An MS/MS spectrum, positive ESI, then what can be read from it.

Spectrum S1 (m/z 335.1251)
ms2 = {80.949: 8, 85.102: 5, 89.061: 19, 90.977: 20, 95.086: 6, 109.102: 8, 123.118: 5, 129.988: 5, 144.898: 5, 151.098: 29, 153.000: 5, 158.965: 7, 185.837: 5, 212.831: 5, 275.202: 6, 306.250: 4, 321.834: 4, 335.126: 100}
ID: Composition C19H20NaO4+; not identified further. This ion alone may not settle the call. tR 320 s.

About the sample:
Species: Zea mays with Bacillus subtilis
MS platform: Q-Exactive
Preparation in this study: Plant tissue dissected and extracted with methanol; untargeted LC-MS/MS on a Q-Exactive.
Extract: methanol
Material: corn plant tissue
Treatment: Bacillus subtilis inoculation
Project: Corn-Bacillus Interaction V
Keywords: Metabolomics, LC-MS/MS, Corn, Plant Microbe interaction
